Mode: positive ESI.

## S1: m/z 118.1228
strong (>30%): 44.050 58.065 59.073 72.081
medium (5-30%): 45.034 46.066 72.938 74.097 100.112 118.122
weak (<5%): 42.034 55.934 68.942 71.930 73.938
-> Likely N,N-Diethylethanolamine, CCN(CC)CCO (C6H15NO, [M+H]+). Class: Organonitrogen compounds. (p = 0.80).
Fragment ions: 118.122: C6H16NO+ precursor | 100.112: C6H14N+ (H2O lost) | 74.097: C4H12N+ (C2H4O lost) | 72.081: C4H10N+ (C2H6O lost) | 58.065: C3H8N+ (C3H8O lost) | 46.066: C2H8N+ (C4H8O lost) | 44.050: C2H6N+ (C4H10O lost)
Ranked candidates for C6H15NO [M+H]+: 0.80 N,N-Diethylethanolamine, CCN(CC)CCO | 0.20 not listed

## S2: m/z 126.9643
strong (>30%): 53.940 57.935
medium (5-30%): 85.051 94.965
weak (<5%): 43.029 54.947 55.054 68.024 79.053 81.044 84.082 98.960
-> Reads as inorganic or metal-containing ion. (p = 0.80).

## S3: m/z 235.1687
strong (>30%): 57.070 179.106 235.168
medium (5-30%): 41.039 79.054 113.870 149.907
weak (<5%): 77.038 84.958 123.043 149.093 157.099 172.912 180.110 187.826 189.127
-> Likely 3,5-Ditert-butyl-4-hydroxybenzaldehyde, CC(C)(C)c1cc(C=O)cc(C(C)(C)C)c1O (C15H22O2, [M+H]+). (p = 0.85).
Fragment ions: 235.168: C15H23O2+ precursor | 179.106: C11H15O2+ (C4H8 lost) | 79.054: C6H7+ | 57.070: C4H9+ | 41.039: C3H5+
Ranked candidates for C15H22O2 [M+H]+: 0.85 3,5-Ditert-butyl-4-hydroxybenzaldehyde, CC(C)(C)c1cc(C=O)cc(C(C)(C)C)c1O | 0.06 3,5-Di-tert-butylsalicylaldehyde, CC(C)(C)c1cc(C=O)c(O)c(C(C)(C)C)c1 | 0.09 not listed

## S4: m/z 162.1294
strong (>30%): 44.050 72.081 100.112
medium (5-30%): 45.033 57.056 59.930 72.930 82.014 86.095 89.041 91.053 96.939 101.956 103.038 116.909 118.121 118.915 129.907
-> By mass alone: 100.112 C6H14N+, 72.081 C4H10N+, 44.050 C2H6N+. No confident formula. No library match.

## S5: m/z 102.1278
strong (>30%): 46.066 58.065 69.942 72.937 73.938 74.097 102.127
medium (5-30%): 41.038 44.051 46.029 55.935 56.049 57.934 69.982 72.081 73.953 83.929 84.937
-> [M+H]+ of C6H15N; best candidate, uncertain: Triethylamine, CCN(CC)CC. Class: Organonitrogen compounds. (p = 0.60).
Fragment ions: 102.127: C6H16N+ precursor | 74.097: C4H12N+ (C2H4 lost) | 72.081: C4H10N+ (C2H6 lost) | 58.065: C3H8N+ (C3H8 lost) | 46.066: C2H8N+ (C4H8 lost) | 41.038: C3H5+ (C3H11N lost)
Ranked candidates for C6H15N [M+H]+: 0.60 Triethylamine, CCN(CC)CC | 0.40 not listed

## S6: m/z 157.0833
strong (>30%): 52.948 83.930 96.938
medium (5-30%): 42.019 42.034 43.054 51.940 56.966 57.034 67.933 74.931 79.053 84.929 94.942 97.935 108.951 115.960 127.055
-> By mass alone: 79.053 C6H7+, 43.054 C3H7+. No confident formula. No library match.

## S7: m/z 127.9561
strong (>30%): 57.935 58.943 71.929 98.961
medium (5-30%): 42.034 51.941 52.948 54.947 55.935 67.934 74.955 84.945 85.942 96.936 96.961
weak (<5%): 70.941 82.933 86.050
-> Reads as inorganic or metal-containing ion. (p = 0.80).

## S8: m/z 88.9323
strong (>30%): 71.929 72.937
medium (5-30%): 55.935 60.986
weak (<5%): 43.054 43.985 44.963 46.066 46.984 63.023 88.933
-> Reads as inorganic or metal-containing ion. (p = 0.80).

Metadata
Organism or sample type: Homo sapiens
MS platform: 6545 Q-TOF LC/MS
Title: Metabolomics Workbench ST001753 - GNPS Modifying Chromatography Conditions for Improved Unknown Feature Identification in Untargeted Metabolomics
Tags: GNPS
